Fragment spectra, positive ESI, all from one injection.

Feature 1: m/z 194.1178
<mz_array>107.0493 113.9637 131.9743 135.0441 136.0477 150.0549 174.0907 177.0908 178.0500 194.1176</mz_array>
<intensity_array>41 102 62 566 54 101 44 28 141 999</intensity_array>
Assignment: Likely formula C11H15NO2 ([M+H]+, ion C11H16NO2+). Estimated probability 0.72. tR 171 s.
Fragment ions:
- m/z 194.1176 precursor
- m/z 177.0908 C11H13O2+ (NH3 lost)
- m/z 150.0549 C8H8NO2+ (C3H8 lost)
- m/z 135.0441 C8H7O2+ (C3H9N lost)
- m/z 107.0493 C7H7O+ (C4H9NO lost)

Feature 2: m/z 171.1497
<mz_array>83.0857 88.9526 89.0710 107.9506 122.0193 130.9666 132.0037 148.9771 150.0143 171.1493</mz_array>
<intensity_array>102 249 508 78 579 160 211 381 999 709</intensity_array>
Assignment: Best ion formula, uncertain: C9H19N2O+. The call may need more than this one scan. Some main peaks are unassigned, so the spectrum may be mixed. tR 175 s.

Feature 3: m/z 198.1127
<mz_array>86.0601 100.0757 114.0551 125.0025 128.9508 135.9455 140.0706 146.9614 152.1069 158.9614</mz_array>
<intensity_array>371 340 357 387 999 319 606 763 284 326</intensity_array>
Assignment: Best ion formula, uncertain: C10H16NO3+. The call may need more than this one scan. Some main peaks are unassigned, so the spectrum may be mixed. tR 166 s.

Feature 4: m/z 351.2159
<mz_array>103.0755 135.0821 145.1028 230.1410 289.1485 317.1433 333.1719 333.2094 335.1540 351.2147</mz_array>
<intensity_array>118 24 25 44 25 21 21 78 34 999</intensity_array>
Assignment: Best ion formula, uncertain: C20H31O5+. This scan alone may not settle the call. tR 174 s.

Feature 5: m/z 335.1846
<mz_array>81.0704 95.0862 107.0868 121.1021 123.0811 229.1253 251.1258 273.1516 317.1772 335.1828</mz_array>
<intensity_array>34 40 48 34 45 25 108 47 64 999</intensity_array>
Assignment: Fragments with one fitting formula: 123.0811 C8H11O+, 121.1021 C9H13+, 95.0862 C7H11+, 81.0704 C6H9+. tR 175 s.

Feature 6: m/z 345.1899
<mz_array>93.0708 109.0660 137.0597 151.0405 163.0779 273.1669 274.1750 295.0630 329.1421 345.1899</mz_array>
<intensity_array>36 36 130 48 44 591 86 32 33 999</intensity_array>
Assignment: Likely formula C15H30O7 ([M+Na]+, ion C15H30NaO7+). This scan alone may not settle the call. Estimated probability 0.88. tR 176 s.
Structure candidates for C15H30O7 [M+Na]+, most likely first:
- CCCCOCCOCCOCCOCCOCCC(=O)O, p=0.39
- none of these, p=0.61
Fragment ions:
- m/z 345.1899 precursor
- m/z 273.1669 C12H26NaO5+ (C3H4O2 lost)
- m/z 137.0597 C8H9O2+
- m/z 93.0708 C7H9+

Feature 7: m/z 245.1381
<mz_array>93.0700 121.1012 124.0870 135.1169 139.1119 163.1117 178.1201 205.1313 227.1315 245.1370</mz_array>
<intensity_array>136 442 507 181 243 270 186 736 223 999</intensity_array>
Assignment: Best ion formula, uncertain: C12H21O5+. Another ion of the same compound would help confirm this. tR 170 s.

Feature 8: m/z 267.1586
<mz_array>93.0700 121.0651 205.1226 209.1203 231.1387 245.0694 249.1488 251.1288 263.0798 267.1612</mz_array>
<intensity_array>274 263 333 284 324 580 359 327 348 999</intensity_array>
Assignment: Precursor loses H2O to 249.1488. Fragments with one fitting formula: 121.0651 C8H9O+, 93.0700 C7H9+. tR 168 s.

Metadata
Organism or sample type: Zea mays with Bacillus subtilis
Mass spectrometer: Q-Exactive
Preparation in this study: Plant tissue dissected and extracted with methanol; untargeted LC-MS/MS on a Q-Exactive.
Extract: methanol
Treatment: Bacillus subtilis inoculation
Material: corn plant tissue
Dataset: Corn-Bacillus Interaction V
Repository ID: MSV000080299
